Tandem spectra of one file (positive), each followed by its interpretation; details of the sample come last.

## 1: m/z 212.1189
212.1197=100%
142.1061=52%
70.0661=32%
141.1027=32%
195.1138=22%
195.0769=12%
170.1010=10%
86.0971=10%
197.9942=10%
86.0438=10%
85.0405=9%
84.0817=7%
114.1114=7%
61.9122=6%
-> Small ions: 86.0971 C5H12N+. Possible markers: 86.0971 (leucine or isoleucine immonium). No confident formula. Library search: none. Elutes at 200 s.

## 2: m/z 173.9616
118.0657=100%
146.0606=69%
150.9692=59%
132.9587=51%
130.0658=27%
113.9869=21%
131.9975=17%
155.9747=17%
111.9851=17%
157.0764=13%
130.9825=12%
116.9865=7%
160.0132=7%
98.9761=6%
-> Reads as inorganic or metal-containing ion. Elutes at 202 s.

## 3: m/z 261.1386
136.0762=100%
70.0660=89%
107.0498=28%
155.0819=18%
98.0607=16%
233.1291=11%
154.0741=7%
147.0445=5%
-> Small ions: 155.0819 C7H11N2O2+, 98.0607 C5H8NO+. No confident formula. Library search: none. Elutes at 209 s.

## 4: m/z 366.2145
223.1561=100% <C11H19N4O+>
110.0720=89% <C5H8N3+>
251.1510=85% <C12H19N4O2+>
178.1347=22% <C10H16N3+>
229.1553=19% <C11H21N2O3+>
138.0666=17% <C6H8N3O+>
70.0659=8% <C4H8N+>
366.2141=7% <C17H28N5O4+ precursor>
86.0972=6% <C5H12N+>
-> C17H28N5O4+; most likely C17H27N5O4 as [M+H]+. No structure assigned. Class: Carboxylic acids and derivatives. Elutes at 209 s.
Possible structures for C17H27N5O4 [M+H]+ (probability): CCC(C)C(NC(=O)C(N)Cc1cnc[nH]1)C(=O)N1CCCC1C(=O)O 17% | CC(C)CC(NC(=O)C(N)Cc1cnc[nH]1)C(=O)N1CCCC1C(=O)O 16% | not listed 67%

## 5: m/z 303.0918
156.0773=100% <C6H10N3O2+>
140.0282=76% <C5H6N3S+>
303.0919=70% <C14H15N4O2S+ precursor>
113.0174=68% <C4H5N2S+>
261.0558=57%
110.0720=45% <C5H8N3+>
257.0865=29% <C13H13N4S+>
148.0221=26% <C8H6NS+>
117.0579=18% <C8H7N+•>
102.0920=18%
70.0661=16% <C4H8N+>
279.0661=15%
108.0564=13% <C5H6N3+>
103.0955=13%
-> Tentative composition C14H15N4O2S+. Elutes at 216 s.

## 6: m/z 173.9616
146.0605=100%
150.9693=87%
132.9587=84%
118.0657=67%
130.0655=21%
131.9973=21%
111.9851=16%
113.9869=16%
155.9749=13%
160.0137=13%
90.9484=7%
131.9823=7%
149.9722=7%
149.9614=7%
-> Reads as inorganic or metal-containing ion. Elutes at 227 s.

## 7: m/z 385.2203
385.2205=100% <C16H29N6O5+ precursor>
211.1084=47% <C10H15N2O3+>
70.0660=31% <C4H8N+>
175.1192=27% <C6H15N4O2+>
158.0929=24% <C6H12N3O2+>
169.0976=14% <C8H13N2O2+>
86.0971=14% <C5H12N+>
112.0873=13% <C5H10N3+>
155.0818=12% <C7H11N2O2+>
127.0869=6% <C6H11N2O+>
115.0871=6% <C5H11N2O+>
116.0711=5% <C5H10NO2+>
110.0718=4% <C5H8N3+>
368.1938=4% <C16H26N5O5+>
-> Tentative composition C16H29N6O5+. Elutes at 228 s.

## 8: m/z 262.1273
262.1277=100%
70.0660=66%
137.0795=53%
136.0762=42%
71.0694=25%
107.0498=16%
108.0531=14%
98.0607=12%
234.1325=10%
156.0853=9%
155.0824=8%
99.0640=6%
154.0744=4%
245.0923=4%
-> [M+H]+ of C14H16N2O3: cyclo(tyrosyl-prolyl), O=C1NC(Cc2ccc(O)cc2)C(=O)N2CCCC12, or an isomer much like it. Class: Carboxylic acids and derivatives. The selected precursor is its M+1 isotope peak. Elutes at 230 s.

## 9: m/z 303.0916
156.0773=100% <C6H10N3O2+>
140.0282=85% <C5H6N3S+>
303.0918=79% <C14H15N4O2S+ precursor>
113.0175=66% <C4H5N2S+>
261.0555=64%
110.0720=45% <C5H8N3+>
257.0862=34% <C13H13N4S+>
148.0220=23% <C8H6NS+>
117.0579=22% <C8H7N+•>
279.0663=18%
217.0657=18%
108.0563=13% <C5H6N3+>
243.0443=6%
145.0764=6% <C9H9N2+>
-> Tentative composition C14H15N4O2S+. Elutes at 237 s.

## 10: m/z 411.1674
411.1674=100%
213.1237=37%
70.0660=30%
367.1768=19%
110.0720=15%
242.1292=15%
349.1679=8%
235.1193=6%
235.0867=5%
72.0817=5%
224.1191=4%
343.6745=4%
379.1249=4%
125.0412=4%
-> Precursor loses CO2 to 367.1768. Small ions: 110.0720 C5H8N3+. Possible markers: 110.0720 (histidine immonium). No confident formula. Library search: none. Elutes at 248 s.

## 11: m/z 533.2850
110.0719=100% <C5H8N3+>
533.2849=41% <C24H37N8O6+ precursor>
235.1197=34% <C11H15N4O2+>
207.1248=21% <C10H15N4O+>
70.0661=20% <C4H8N+>
86.0973=11% <C5H12N+>
266.1253=11% <C11H16N5O3+>
420.1978=8%
251.1397=7% <C13H19N2O3+>
505.2904=6% <C23H37N8O5+>
418.2208=6% <C19H28N7O4+>
357.8185=6%
334.0325=6%
457.7839=6%
-> Tentative composition C24H37N8O6+. Elutes at 260 s.

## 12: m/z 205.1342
205.1342=100% <C12H17N2O+ precursor>
188.0712=36%
120.0814=31% <C8H10N+>
187.1236=26% <C12H15N2+>
146.0606=23% <C9H8NO+>
98.9761=15%
131.0020=10%
112.9917=9%
132.0814=8% <C9H10N+>
163.0186=7%
181.0293=7%
160.1125=6% <C11H14N+>
116.9865=6%
177.1029=6% <C10H13N2O+>
-> C12H17N2O+; most likely C12H16N2O as [M+H]+. No structure assigned. Elutes at 260 s.

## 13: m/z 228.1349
211.1083=100% <C10H15N2O3+>
144.0448=82%
169.0977=43% <C8H13N2O2+>
141.1027=34% <C7H13N2O+>
113.0350=15% <C4H5N2O2+>
85.0404=7% <C3H5N2O+>
113.1078=7% <C6H13N2+>
70.0660=4% <C4H8N+>
-> C10H18N3O3+; most likely C10H17N3O3 as [M+H]+. No structure assigned. Class: Carboxylic acids and derivatives. Elutes at 267 s.
Possible structures for C10H17N3O3 [M+H]+ (probability): Cordycedipeptide A, CCC(C)C1NC(=O)C(CC(N)=O)NC1=O 39% | CC(C)CC1NC(=O)C(CC(N)=O)NC1=O 20% | not listed 41%

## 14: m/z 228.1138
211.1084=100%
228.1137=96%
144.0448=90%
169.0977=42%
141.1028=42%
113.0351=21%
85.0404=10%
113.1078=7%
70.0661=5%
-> C13H14N3O+; most likely C13H13N3O as [M+H]+. No structure assigned. Elutes at 267 s.

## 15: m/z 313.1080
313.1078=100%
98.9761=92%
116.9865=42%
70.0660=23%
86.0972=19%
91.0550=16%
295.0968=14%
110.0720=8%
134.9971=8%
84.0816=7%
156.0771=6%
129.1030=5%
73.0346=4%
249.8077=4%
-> Precursor loses H2O to 295.0968. Small ions: 156.0771 C6H10N3O2+, 129.1030 C6H13N2O+, 110.0720 C5H8N3+, 91.0550 C7H7+, 86.0972 C5H12N+. Possible markers: 91.0550 (benzyl or tropylium), 86.0972 (leucine or isoleucine immonium). No confident formula. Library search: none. Elutes at 269 s.

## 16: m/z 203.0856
155.0819=100% <C7H11N2O2+>
171.1134=23% <C8H15N2O2+>
127.0873=14% <C6H11N2O+>
146.9947=6%
99.0560=6% <C4H7N2O+>
119.0195=4%
189.0056=4%
-> C8H15N2O2S+; most likely C8H14N2O2S as [M+H]+. No structure assigned. Elutes at 271 s.

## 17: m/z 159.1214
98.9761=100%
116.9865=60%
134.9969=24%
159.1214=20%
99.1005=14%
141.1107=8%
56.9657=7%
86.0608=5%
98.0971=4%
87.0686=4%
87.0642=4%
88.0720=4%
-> Ion formula C8H16NO2+; adduct and structure open. The selected precursor is its M+1 isotope peak. Elutes at 272 s.

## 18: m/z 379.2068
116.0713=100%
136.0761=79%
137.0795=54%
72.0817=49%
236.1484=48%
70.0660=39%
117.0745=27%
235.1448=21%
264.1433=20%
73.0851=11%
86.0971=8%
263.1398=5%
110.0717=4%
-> [M+H]+ of C19H27N3O5; a weak lead is Tyr-Val-Pro, CC(C)C(NC(=O)C(N)Cc1ccc(O)cc1)C(=O)N1CCCC1C(=O)O or something close to it. Class: Carboxylic acids and derivatives. The selected precursor is its M+1 isotope peak. Elutes at 283 s.

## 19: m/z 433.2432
70.0660=100% <C4H8N+>
433.2434=50% <C20H34N4NaO5+ precursor>
388.1698=16%
336.1903=15% <C15H27N3NaO4+>
110.0718=14% <C5H8N3+>
101.0717=12% <C4H9N2O+>
217.1186=10% <C9H17N2O4+>
84.0452=9% <C4H6NO+>
86.0971=8% <C5H12N+>
296.1609=7% <C14H22N3O4+>
310.1437=7%
285.1023=6%
332.6536=6%
56.0504=6% <C3H6N+>
-> [M+Na]+ of C20H34N4O5; a weak lead is CC(C)C(N)C(=O)NC(C(=O)N1CCCC1C(=O)N1CCCC1C(=O)O)C(C)C or something close to it. A better scan would help confirm this. Elutes at 294 s.
Possible structures for C20H34N4O5 [M+Na]+ (probability): CC(C)C(N)C(=O)NC(C(=O)N1CCCC1C(=O)N1CCCC1C(=O)O)C(C)C 52% | not listed 48%

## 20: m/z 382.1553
127.0330=100% <C5H7N2S+>
170.0929=49% <C7H12N3O2+>
382.1555=37% <C16H24N5O4S+ precursor>
200.0495=34%
70.0660=24% <C4H8N+>
168.0772=23% <C7H10N3O2+>
84.0815=13% <C5H10N+>
213.0701=10% <C9H13N2O2S+>
156.0774=9% <C6H10N3O2+>
244.1660=9%
110.0719=9% <C5H8N3+>
86.0973=7% <C5H12N+>
129.1029=7% <C6H13N2O+>
259.0754=4% <C10H15N2O4S+>
-> Tentative composition C16H24N5O4S+. Elutes at 301 s.

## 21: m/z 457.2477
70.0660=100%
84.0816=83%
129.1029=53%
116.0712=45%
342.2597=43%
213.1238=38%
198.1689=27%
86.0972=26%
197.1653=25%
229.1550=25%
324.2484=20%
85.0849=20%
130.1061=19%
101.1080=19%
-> Small ions: 129.1029 C6H13N2O+, 116.0712 C5H10NO2+, 101.1080 C5H13N2+, 86.0972 C5H12N+, 84.0816 C5H10N+. Possible markers: 86.0972 (leucine or isoleucine immonium), 84.0816 (lysine or pipecolate immonium). No confident formula. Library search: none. Elutes at 306 s.

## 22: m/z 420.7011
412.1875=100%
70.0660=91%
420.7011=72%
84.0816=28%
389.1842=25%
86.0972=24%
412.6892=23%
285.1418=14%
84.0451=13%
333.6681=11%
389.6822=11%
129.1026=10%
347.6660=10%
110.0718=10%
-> Small ions: 129.1026 C6H13N2O+, 110.0718 C5H8N3+, 86.0972 C5H12N+, 84.0451 C4H6NO+. Possible markers: 86.0972 (leucine or isoleucine immonium). No confident formula. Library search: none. Elutes at 315 s.

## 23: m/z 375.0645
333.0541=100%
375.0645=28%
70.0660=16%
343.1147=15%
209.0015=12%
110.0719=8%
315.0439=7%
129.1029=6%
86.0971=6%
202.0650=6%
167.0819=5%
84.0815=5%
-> Precursor loses C2H2O to 333.0541. Small ions: 167.0819 C8H11N2O2+, 129.1029 C6H13N2O+, 110.0719 C5H8N3+, 86.0971 C5H12N+. No confident formula. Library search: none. Elutes at 317 s.

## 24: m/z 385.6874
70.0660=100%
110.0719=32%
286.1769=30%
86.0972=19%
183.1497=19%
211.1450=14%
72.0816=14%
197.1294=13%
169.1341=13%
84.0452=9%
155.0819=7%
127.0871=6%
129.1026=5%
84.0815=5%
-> Small ions: 169.1341 C9H17N2O+, 155.0819 C7H11N2O2+, 129.1026 C6H13N2O+, 127.0871 C6H11N2O+, 110.0719 C5H8N3+, 86.0972 C5H12N+, 84.0815 C5H10N+, 84.0452 C4H6NO+. Possible markers: 110.0719 (histidine immonium), 86.0972 (leucine or isoleucine immonium). No confident formula. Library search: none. Elutes at 318 s.

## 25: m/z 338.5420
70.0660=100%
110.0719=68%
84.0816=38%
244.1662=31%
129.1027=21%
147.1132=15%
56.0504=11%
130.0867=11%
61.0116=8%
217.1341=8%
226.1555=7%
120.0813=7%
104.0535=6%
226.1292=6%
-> Small ions: 130.0867 C6H12NO2+, 129.1027 C6H13N2O+, 120.0813 C8H10N+, 110.0719 C5H8N3+, 84.0816 C5H10N+. Possible markers: 110.0719 (histidine immonium), 84.0816 (lysine or pipecolate immonium). No confident formula. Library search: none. Elutes at 322 s.

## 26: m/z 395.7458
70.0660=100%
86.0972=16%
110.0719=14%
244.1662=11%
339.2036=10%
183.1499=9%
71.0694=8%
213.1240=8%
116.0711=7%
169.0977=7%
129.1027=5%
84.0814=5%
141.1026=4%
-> Small ions: 169.0977 C8H13N2O2+, 129.1027 C6H13N2O+, 116.0711 C5H10NO2+, 110.0719 C5H8N3+, 86.0972 C5H12N+. Possible markers: 86.0972 (leucine or isoleucine immonium). No confident formula. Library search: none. Elutes at 322 s.

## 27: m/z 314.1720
70.0660=100% <C4H8N+>
98.9761=48%
217.1188=44% <C9H17N2O4+>
86.0972=24% <C5H12N+>
116.9867=10%
84.0816=9% <C5H10N+>
129.1026=9% <C6H13N2O+>
150.0585=8%
136.0623=8%
72.0817=7% <C4H10N+>
165.0549=7% <C9H9O3+>
110.0720=6% <C5H8N3+>
70.0117=5%
134.9967=5%
-> Tentative composition C14H24N3O5+. Elutes at 325 s.
Possible structures for C14H23N3O5 [M+H]+ (probability): Pro-Pro-Thr, CC(O)C(NC(=O)C1CCCN1C(=O)C1CCCN1)C(=O)O 16% | not listed 84%

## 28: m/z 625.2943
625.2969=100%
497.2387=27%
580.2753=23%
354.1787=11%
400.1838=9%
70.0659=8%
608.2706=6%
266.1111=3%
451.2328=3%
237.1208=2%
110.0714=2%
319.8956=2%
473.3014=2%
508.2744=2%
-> Small ions: 110.0714 C5H8N3+, 70.0659 C4H8N+. Possible markers: 70.0659 (proline immonium). No confident formula. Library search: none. Elutes at 330 s.

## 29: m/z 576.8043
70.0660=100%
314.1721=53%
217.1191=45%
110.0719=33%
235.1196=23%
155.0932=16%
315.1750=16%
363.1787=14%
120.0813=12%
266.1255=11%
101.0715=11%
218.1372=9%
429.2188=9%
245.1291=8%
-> Small ions: 155.0932 C6H11N4O+, 120.0813 C8H10N+, 110.0719 C5H8N3+, 101.0715 C4H9N2O+. Possible markers: 110.0719 (histidine immonium). No confident formula. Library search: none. Elutes at 331 s.

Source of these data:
Sample origin: Rahnella aquatilis
Instrument: Q Exactive
Preparation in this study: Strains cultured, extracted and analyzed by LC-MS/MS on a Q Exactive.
Sample: strain: DSM 4594
Project: Tiny Earth JGI strains Batch 1
Tags: Tiny Earth, JGI, Antibiotic Discovery
